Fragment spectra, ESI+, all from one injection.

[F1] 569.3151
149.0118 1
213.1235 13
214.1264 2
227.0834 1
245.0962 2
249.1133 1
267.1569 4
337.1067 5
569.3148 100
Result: Best ion formula, uncertain: C24H50NaO13+. Another ion of the same compound would help confirm this. Retention time: 3.3 min.

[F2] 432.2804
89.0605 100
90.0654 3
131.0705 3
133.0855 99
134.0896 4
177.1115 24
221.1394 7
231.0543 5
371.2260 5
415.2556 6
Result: [M+NH4]+ of C18H38O10, probably Nonaethylene glycol, OCCOCCOCCOCCOCCOCCOCCOCCOCCO. Confidence 0.87. Retention time: 3.0 min.
Peak assignments: 89.0605 C4H9O2+ (*CCOCCO); 133.0855 C6H13O3+ (*CCOCCOCCO); 177.1115 C8H17O4+ (*CCOCCOCCOCCO); 221.1394 C10H21O5+ (*CCOCCOCCOCCOCCO); 371.2260 C16H35O9+ (*OCCOCCOCCOCCOCCOCCOCCOCCO); 415.2556 C18H39O10+ loss of NH3
Structure candidates for C18H38O10 [M+NH4]+, most likely first: Nonaethylene glycol, OCCOCCOCCOCCOCCOCCOCCOCCOCCO (87%); other (13%)

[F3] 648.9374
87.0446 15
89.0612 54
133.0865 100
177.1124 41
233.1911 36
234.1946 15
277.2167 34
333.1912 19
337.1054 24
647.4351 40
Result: Small ions: 89.0612 C4H9O2+, 87.0446 C4H7O2+. Often a marker: 89.0612 (polyethylene glycol unit); isomers are possible. No formula scored well. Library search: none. Retention time: 7.4 min.

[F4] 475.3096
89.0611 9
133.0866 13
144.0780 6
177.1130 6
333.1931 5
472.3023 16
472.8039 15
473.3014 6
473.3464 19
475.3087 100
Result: Small ions: 89.0611 C4H9O2+. Often a marker: 89.0611 (polyethylene glycol unit); isomers are possible. No formula scored well. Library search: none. Retention time: 7.5 min.

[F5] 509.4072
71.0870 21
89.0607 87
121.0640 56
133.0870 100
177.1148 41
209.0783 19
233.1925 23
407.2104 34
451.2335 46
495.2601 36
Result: Best ion formula, uncertain: C27H57O8+. Retention time: 7.6 min.

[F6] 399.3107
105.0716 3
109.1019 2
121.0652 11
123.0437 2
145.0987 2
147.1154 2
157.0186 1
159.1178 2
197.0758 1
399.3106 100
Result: Small ions: 159.1178 C12H15+, 109.1019 C8H13+. No formula scored well. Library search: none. Retention time: 7.7 min.

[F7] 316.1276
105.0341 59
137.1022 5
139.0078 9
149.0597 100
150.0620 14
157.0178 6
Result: [M+H]+ of C18H18O5; best candidate, uncertain: Diethylene glycol dibenzoate, O=C(OCCOCCOC(=O)c1ccccc1)c1ccccc1. What was isolated is the M+1 isotope of that ion. Confidence 0.65. Retention time: 5.4 min.

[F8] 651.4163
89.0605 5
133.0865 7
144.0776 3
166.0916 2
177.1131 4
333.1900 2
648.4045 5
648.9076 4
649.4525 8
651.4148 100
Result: Small ions: 89.0605 C4H9O2+. Often a marker: 89.0605 (polyethylene glycol unit); isomers are possible. No formula scored well. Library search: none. Retention time: 7.4 min.

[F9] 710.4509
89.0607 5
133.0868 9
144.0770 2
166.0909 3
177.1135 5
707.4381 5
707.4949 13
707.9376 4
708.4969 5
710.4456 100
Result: Small ions: 89.0607 C4H9O2+. Often a marker: 89.0607 (polyethylene glycol unit); isomers are possible. No formula scored well. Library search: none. Retention time: 7.0 min.

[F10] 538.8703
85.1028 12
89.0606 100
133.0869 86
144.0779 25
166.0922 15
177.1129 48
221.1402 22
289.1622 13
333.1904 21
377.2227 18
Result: Small ions: 133.0869 C6H13O3+, 89.0606 C4H9O2+. Often a marker: 133.0869 (polyethylene glycol unit), 89.0606 (polyethylene glycol unit); isomers are possible. No formula scored well. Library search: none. Retention time: 7.4 min.

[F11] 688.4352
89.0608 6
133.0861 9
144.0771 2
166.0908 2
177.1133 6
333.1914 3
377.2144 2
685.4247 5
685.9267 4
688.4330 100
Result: Small ions: 89.0608 C4H9O2+. Often a marker: 89.0608 (polyethylene glycol unit); isomers are possible. No formula scored well. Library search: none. Retention time: 7.0 min.

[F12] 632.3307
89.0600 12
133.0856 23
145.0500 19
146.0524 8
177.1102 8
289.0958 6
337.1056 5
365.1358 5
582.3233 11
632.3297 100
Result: Small ions: 89.0600 C4H9O2+. Often a marker: 89.0600 (polyethylene glycol unit); isomers are possible. No formula scored well. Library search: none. Retention time: 4.2 min.

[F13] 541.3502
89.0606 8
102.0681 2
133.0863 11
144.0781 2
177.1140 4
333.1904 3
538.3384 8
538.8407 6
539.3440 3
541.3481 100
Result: Small ions: 89.0606 C4H9O2+. Often a marker: 89.0606 (polyethylene glycol unit); isomers are possible. No formula scored well. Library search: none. Retention time: 7.4 min.

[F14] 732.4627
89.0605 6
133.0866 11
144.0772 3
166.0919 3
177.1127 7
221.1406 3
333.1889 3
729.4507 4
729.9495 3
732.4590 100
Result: Small ions: 89.0605 C4H9O2+. Often a marker: 89.0605 (polyethylene glycol unit); isomers are possible. No formula scored well. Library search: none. Retention time: 7.0 min.

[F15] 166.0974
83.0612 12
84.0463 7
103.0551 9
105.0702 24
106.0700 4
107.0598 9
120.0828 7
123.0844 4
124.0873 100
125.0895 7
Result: Best ion formula, uncertain: C8H12N3O+. Confidence 0.63. Retention time: 10.6 min.
Peak assignments: 83.0612 C4H7N2+ loss of C4H5NO; 107.0598 C6H7N2+ loss of C2H5NO; 124.0873 C6H10N3+ loss of C2H2O

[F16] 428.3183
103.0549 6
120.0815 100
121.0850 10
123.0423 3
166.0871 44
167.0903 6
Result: A weak lead: FA 18:2 amide of phenylalanine, C27H41NO3, [M+H]+. Confidence 0.66. Retention time: 8.0 min.
Peak assignments: 103.0549 C8H7+; 120.0815 C8H10N+; 166.0871 C9H12NO2+

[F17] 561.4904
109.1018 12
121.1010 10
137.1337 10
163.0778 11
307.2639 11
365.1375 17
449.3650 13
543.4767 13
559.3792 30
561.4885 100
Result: Best ion formula, uncertain: C36H65O4+. Confidence 0.57. Retention time: 6.8 min.
Peak assignments: 109.1018 C8H13+; 121.1010 C9H13+; 137.1337 C10H17+; 307.2639 C20H35O2+; 449.3650 C28H49O4+ loss of C8H16; 543.4767 C36H63O3+ loss of H2O; 561.4885 C36H65O4+ precursor

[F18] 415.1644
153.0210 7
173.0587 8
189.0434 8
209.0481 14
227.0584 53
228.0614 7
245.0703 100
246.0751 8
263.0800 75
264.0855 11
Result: Likely metal adduct ion. This scan alone may not settle the call. Confidence 0.74. Retention time: 3.5 min.

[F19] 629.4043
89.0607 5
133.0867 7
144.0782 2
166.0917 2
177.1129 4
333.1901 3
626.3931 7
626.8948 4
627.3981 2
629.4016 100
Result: Small ions: 89.0607 C4H9O2+. Often a marker: 89.0607 (polyethylene glycol unit); isomers are possible. No formula scored well. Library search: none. Retention time: 7.4 min.

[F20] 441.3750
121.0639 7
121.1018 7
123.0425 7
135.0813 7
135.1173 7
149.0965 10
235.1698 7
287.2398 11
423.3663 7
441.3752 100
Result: [M+H]+ of C30H48O2; probably 11-oxo-alpha-amyrin, CC1CCC2(C)CCC3(C)C(=CC(=O)C4C5(C)CCC(O)C(C)(C)C5CCC43C)C2C1C or a near isomer. Class: Prenol lipids. Confidence 0.78. Retention time: 8.8 min.
Peak assignments: 121.1018 C9H13+; 135.0813 C9H11O+; 135.1173 C10H15+; 149.0965 C10H13O+; 235.1698 C15H23O2+; 287.2398 C20H31O+ loss of C10H18O; 423.3663 C30H47O+ loss of H2O; 441.3752 C30H49O2+ precursor
Structure candidates for C30H48O2 [M+H]+, most likely first: 11-oxo-alpha-amyrin, CC1CCC2(C)CCC3(C)C(=CC(=O)C4C5(C)CCC(O)C(C)(C)C5CCC43C)C2C1C (31%); 11-oxo-beta-amyrin, CC1(C)CCC2(C)CCC3(C)C(=CC(=O)C4C5(C)CCC(O)C(C)(C)C5CCC43C)C2C1 (13%); other (56%)

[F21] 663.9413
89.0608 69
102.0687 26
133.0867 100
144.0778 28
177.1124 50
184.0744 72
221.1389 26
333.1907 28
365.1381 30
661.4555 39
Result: Small ions: 89.0608 C4H9O2+. Often a marker: 89.0608 (polyethylene glycol unit); isomers are possible. No formula scored well. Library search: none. Retention time: 7.0 min.

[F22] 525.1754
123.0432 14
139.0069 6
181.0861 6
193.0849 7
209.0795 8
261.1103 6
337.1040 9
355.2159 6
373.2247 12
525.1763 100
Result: Likely formula C26H30O10 ([M+Na]+, ion C26H30NaO10+). Another ion of the same compound would help confirm this. Confidence 0.85. Retention time: 6.2 min.
Peak assignments: 181.0861 C10H13O3+; 193.0849 C9H14NaO3+; 209.0795 C9H14NaO4+; 261.1103 C13H18NaO4+; 337.1040 C18H18NaO5+ loss of C8H12O5; 525.1763 C26H30NaO10+ precursor

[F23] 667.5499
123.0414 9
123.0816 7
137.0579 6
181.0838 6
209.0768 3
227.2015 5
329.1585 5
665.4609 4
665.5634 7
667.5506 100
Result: Small ions: 123.0816 C8H11O+. No formula scored well. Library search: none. Retention time: 10.4 min.

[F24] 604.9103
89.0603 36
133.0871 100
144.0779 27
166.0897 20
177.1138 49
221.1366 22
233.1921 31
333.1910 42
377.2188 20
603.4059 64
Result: Small ions: 133.0871 C6H13O3+, 89.0603 C4H9O2+. Often a marker: 133.0871 (polyethylene glycol unit), 89.0603 (polyethylene glycol unit); isomers are possible. No formula scored well. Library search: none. Retention time: 7.4 min.

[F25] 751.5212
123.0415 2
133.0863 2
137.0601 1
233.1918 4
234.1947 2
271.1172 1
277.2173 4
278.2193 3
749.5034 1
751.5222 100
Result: No formula scored well. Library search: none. Retention time: 7.6 min.

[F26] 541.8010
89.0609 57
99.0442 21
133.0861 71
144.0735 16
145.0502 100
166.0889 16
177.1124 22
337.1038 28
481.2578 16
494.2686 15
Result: Small ions: 89.0609 C4H9O2+. Often a marker: 89.0609 (polyethylene glycol unit); isomers are possible. No formula scored well. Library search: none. Retention time: 4.1 min.

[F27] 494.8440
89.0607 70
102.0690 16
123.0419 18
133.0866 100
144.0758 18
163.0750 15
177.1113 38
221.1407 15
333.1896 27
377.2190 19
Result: Small ions: 89.0607 C4H9O2+. Often a marker: 89.0607 (polyethylene glycol unit); isomers are possible. No formula scored well. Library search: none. Retention time: 7.5 min.

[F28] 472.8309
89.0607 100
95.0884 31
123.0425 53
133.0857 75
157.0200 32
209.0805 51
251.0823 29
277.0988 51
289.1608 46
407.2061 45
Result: Small ions: 89.0607 C4H9O2+. Often a marker: 89.0607 (polyethylene glycol unit); isomers are possible. No formula scored well. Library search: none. Retention time: 7.5 min.

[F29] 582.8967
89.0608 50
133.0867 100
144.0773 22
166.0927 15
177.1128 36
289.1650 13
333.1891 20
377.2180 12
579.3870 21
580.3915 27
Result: Small ions: 89.0608 C4H9O2+. Often a marker: 89.0608 (polyethylene glycol unit); isomers are possible. No formula scored well. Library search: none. Retention time: 7.4 min.

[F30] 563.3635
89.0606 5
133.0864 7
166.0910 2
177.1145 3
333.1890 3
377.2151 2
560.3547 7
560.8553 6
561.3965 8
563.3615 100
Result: Small ions: 89.0606 C4H9O2+. Often a marker: 89.0606 (polyethylene glycol unit); isomers are possible. No formula scored well. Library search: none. Retention time: 7.4 min.

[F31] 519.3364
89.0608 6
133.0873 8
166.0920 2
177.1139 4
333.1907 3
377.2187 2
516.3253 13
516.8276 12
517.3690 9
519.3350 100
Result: Small ions: 89.0608 C4H9O2+. Often a marker: 89.0608 (polyethylene glycol unit); isomers are possible. No formula scored well. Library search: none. Retention time: 7.4 min.

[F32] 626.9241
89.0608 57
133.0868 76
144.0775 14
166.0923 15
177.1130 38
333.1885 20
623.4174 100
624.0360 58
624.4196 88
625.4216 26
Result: Small ions: 89.0608 C4H9O2+. Often a marker: 89.0608 (polyethylene glycol unit); isomers are possible. No formula scored well. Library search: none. Retention time: 7.4 min.

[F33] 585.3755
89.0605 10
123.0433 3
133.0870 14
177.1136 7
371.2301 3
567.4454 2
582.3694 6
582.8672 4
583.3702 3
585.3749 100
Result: Small ions: 133.0870 C6H13O3+, 89.0605 C4H9O2+. Often a marker: 133.0870 (polyethylene glycol unit), 89.0605 (polyethylene glycol unit); isomers are possible. No formula scored well. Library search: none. Retention time: 7.4 min.

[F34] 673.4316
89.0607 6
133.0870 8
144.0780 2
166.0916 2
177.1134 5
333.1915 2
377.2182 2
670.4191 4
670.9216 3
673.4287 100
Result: Small ions: 133.0870 C6H13O3+, 89.0607 C4H9O2+. Often a marker: 133.0870 (polyethylene glycol unit), 89.0607 (polyethylene glycol unit); isomers are possible. No formula scored well. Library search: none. Retention time: 7.3 min.

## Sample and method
Organism: Homo sapiens
Acquired on: maXis
Preparation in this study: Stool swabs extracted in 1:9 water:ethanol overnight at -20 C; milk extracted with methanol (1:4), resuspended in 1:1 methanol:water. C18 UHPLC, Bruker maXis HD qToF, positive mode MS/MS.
Clinical group: preterm infant
Material: infant stool
Method: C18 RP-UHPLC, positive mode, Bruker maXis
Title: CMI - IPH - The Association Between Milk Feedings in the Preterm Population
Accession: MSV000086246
